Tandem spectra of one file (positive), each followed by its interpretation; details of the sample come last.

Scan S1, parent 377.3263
81.0705=548 C6H9+
83.0862=552 C6H11+
85.1019=2120 C6H13+
89.0604=10000
93.0705=472 C7H9+
95.0860=746 C7H11+
97.1015=437 C7H13+
105.0705=601 C8H9+
107.0707=1192 C4H11O3+
109.1016=400 C8H13+
121.1013=450 C9H13+
123.0807=422 C8H11O+
130.0860=414
133.0862=4446
135.1171=485 C10H15+
151.0970=493 C6H15O4+
156.1384=512
177.1126=912
195.1231=2771 C8H19O5+
345.2423=534
Annotation: Tentatively 2-[2-[2-(2-tridecoxyethoxy)ethoxy]ethoxy]ethanol, CCCCCCCCCCCCCOCCOCCOCCOCCO or a related isomer (C21H44O5, [M+H]+). Class: Organooxygen compounds. It comes off at 11.1 min.
Chance of each structure for C21H44O5 [M+H]+: 2-[2-[2-(2-tridecoxyethoxy)ethoxy]ethoxy]ethanol, CCCCCCCCCCCCCOCCOCCOCCOCCO 0.60; not listed 0.40

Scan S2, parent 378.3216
85.1019=2456 C6H13+
87.0447=1465 C4H7O2+
89.0604=980
107.0708=582 C4H11O3+
117.0550=10000 C5H9O3+
151.0969=994 C6H15O4+
179.0916=3513 C7H15O5+
Annotation: Tentatively methyl 2-[2-(2-tridecoxyethoxy)ethoxy]acetate, CCCCCCCCCCCCCOCCOCCOCC(=O)OC or a related isomer (C20H40O5, [M+NH4]+). It comes off at 11.2 min.
Chance of each structure for C20H40O5 [M+NH4]+: methyl 2-[2-(2-tridecoxyethoxy)ethoxy]acetate, CCCCCCCCCCCCCOCCOCCOCC(=O)OC 0.54; not listed 0.46

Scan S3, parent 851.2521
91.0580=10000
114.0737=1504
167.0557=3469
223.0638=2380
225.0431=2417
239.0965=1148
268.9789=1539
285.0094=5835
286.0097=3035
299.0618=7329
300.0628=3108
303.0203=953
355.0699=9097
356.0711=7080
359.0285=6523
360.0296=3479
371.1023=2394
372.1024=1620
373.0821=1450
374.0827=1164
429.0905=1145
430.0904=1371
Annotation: Likely siloxane background ion. It comes off at 11.6 min.

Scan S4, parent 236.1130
113.0602=2844 C6H9O2+
159.0654=10000 C7H11O4+
189.8819=539
Annotation: [M+NH4]+ of C9H14O6; probably triacetin, CC(=O)OCC(COC(C)=O)OC(C)=O or a near isomer. It comes off at 13.3 min.
Chance of each structure for C9H14O6 [M+NH4]+: triacetin, CC(=O)OCC(COC(C)=O)OC(C)=O 0.45; not listed 0.55

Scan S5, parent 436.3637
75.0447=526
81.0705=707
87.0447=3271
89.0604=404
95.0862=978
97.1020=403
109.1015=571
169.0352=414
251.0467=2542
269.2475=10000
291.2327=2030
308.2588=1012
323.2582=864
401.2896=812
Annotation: Low-mass fragments fit 109.1015 C8H13+, 95.0862 C7H11+, 87.0447 C4H7O2+, 81.0705 C6H9+, 75.0447 C3H7O2+. Candidate ion formulas, none certain: C23H50NO6+, score 0.27. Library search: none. It comes off at 11.2 min.

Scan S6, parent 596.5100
85.1019=1825 C6H13+
89.0603=10000
97.1018=716 C7H13+
133.0861=5718
177.1124=1888
327.2024=885 C14H31O8+
341.3416=556
579.4800=1067
Annotation: Tentatively CCCCCCCCCCCCCCCCCCOCCOCCOCCOCCOCCOCCOCCO or a related isomer (C32H66O8, [M+NH4]+). Class: Organooxygen compounds. It comes off at 12.6 min.
Chance of each structure for C32H66O8 [M+NH4]+: CCCCCCCCCCCCCCCCCCOCCOCCOCCOCCOCCOCCOCCO 0.65; not listed 0.35

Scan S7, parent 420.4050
85.1018=1332 C6H13+
89.0604=10000
107.0706=1022 C4H11O3+
130.0866=497
133.0864=2917
151.0967=6758 C6H15O4+
321.1598=3159
403.3787=1428 C24H51O4+
Annotation: Tentatively 2-[2-(2-octadecoxyethoxy)ethoxy]ethanol, CCCCCCCCCCCCCCCCCCOCCOCCOCCO or a related isomer (C24H50O4, [M+NH4]+). Class: Organooxygen compounds. It comes off at 12.7 min.
Chance of each structure for C24H50O4 [M+NH4]+: 2-[2-(2-octadecoxyethoxy)ethoxy]ethanol, CCCCCCCCCCCCCCCCCCOCCOCCOCCO 0.65; CC(C)CCCCCCCCCCCCCCCOCCOCCOCCO (in silico) 0.03; not listed 0.32

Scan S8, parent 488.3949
109.1017=1067 C8H13+
127.1120=4097 C8H15O+
199.1331=1337 C11H19O3+
327.2533=10000 C19H35O4+
Annotation: Tentative composition C27H54NO6+. It comes off at 12.5 min.

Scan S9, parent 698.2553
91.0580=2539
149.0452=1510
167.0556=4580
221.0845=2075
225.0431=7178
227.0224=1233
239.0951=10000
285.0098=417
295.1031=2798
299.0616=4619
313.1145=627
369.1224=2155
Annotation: Likely siloxane background ion. It comes off at 12.8 min.

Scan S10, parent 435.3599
82.9900=10000 H4O3P+
83.0862=1633 C6H11+
85.1018=482 C6H13+
97.1018=2590 C7H13+
111.1173=1417 C8H15+
125.1329=666 C9H17+
241.2527=3079 C16H33O+
323.2350=2979 C16H36O4P+
Annotation: Ion C24H52O4P+, likely [M+H]+ of C24H51O4P; structure open. It comes off at 12.6 min.

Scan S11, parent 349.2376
83.0860=1281 C6H11+
93.0704=1005 C7H9+
95.0863=1232 C7H11+
97.1019=1688 C7H13+
107.0857=3052 C8H11+
109.1018=1483 C8H13+
117.0551=1461 C5H9O3+
121.1012=1164 C9H13+
125.0964=3655 C8H13O+
135.0807=1271 C9H11O+
135.1174=1898 C10H15+
149.0968=1171 C10H13O+
153.0910=1317 C9H13O2+
153.1275=1019 C10H17O+
163.0759=2380 C10H11O2+
191.1067=5737 C12H15O2+
203.1267=2898
231.1594=1549 C12H23O4+
261.1850=2242 C17H25O2+
289.2167=1294 C19H29O2+
317.2127=10000 C20H29O3+
317.2498=1617
Annotation: Ion C21H33O4+, likely [M+H]+ of C21H32O4; structure open. It comes off at 11.2 min.

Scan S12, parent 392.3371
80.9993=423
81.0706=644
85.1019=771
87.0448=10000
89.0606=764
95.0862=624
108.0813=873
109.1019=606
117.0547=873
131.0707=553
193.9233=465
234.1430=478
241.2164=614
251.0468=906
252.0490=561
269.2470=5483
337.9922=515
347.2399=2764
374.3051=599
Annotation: Low-mass fragments fit 131.0707 C6H11O3+, 117.0547 C5H9O3+, 109.1019 C8H13+, 108.0813 C7H10N+, 95.0862 C7H11+, 87.0448 C4H7O2+, 85.1019 C6H13+, 81.0706 C6H9+. No formula scored well. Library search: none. It comes off at 11.2 min.

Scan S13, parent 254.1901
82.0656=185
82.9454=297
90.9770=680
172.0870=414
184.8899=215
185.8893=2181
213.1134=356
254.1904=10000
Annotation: Low-mass fragments fit 82.0656 C5H8N+. No formula scored well. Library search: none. It comes off at 13.1 min.

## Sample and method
Source given for the study: environmental samples
Mass spectrometer: Q Exactive
Preparation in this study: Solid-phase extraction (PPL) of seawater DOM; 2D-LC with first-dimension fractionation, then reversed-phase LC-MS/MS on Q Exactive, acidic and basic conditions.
Method: acidic mobile phase
Material: seawater dissolved organic matter
Setting: surface seawater, pier
Dataset: 2D-DOM I
Keywords: DOM, Metabolomics, Non-targted Metabolomics
Accession: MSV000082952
